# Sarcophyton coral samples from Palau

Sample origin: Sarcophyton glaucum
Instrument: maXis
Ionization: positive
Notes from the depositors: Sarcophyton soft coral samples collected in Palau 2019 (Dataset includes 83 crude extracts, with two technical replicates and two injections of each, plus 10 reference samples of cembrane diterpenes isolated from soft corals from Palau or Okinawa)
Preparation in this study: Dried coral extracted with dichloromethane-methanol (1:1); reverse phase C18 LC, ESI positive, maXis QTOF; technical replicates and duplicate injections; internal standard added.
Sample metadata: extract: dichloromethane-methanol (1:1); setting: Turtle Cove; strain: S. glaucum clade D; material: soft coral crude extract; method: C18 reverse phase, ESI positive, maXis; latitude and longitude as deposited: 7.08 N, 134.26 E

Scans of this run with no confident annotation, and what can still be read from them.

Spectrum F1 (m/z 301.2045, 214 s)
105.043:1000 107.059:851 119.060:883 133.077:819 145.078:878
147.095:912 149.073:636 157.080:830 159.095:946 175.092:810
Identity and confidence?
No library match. Formula: undetermined.

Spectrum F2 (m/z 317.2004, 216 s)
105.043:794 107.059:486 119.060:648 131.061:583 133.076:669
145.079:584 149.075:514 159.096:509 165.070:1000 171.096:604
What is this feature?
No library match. Formula: undetermined. Low-mass fragments fit 133.076 C8H9N2+, 119.060 C7H7N2+.

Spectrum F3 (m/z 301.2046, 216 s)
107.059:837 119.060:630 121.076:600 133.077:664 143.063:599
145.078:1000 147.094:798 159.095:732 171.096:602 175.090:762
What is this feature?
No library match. Formula: undetermined.

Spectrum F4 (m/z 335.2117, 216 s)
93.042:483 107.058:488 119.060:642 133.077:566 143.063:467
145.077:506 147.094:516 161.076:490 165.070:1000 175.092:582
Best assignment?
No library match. Formula: undetermined. Low-mass fragments fit 165.070 C13H9+.

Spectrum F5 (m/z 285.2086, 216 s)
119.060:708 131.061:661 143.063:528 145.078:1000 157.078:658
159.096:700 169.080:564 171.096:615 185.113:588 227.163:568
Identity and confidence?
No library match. Formula: undetermined.

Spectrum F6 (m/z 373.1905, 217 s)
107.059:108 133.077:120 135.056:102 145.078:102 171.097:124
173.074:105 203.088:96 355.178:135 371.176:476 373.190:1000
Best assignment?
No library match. Formula: undetermined. Precursor loses H2O to 355.178.

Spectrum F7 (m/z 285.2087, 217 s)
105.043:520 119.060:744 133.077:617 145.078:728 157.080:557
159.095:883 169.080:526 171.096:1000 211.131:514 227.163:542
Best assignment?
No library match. Formula: undetermined. Low-mass fragments fit 119.060 C7H7N2+.

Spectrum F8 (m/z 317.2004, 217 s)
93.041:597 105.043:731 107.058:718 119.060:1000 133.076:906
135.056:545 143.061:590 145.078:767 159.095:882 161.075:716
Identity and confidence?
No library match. Formula: undetermined. Low-mass fragments fit 133.076 C8H9N2+, 119.060 C7H7N2+.

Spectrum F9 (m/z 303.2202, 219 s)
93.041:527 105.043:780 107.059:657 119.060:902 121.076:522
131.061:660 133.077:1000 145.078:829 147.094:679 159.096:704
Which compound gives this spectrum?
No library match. Formula candidates: C16H32ClN2O+, score 0.11. Low-mass fragments fit 131.061 C8H7N2+.

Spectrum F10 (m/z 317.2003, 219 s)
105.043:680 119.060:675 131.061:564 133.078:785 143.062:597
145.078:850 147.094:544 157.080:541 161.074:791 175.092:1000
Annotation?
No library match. Formula: undetermined. Low-mass fragments fit 131.061 C8H7N2+, 119.060 C7H7N2+.

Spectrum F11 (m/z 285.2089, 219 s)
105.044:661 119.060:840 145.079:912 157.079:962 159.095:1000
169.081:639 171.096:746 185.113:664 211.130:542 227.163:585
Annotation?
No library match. Formula: undetermined. Low-mass fragments fit 119.060 C7H7N2+.

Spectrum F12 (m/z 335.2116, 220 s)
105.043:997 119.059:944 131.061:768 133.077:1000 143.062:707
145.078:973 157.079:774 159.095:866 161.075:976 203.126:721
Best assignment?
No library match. Formula: undetermined.

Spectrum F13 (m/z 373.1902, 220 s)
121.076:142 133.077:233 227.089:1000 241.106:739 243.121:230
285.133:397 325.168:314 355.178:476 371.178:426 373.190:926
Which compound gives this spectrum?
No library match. Formula: undetermined. Precursor loses H2O to 355.178. Low-mass fragments fit 121.076 C7H9N2+.

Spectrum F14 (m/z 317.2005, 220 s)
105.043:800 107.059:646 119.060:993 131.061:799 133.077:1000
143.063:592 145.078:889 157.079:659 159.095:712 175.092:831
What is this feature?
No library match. Formula: undetermined. Low-mass fragments fit 131.061 C8H7N2+, 119.060 C7H7N2+.

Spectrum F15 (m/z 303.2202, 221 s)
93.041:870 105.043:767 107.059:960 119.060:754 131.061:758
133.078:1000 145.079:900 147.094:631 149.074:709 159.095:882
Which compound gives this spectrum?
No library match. Formula: undetermined.
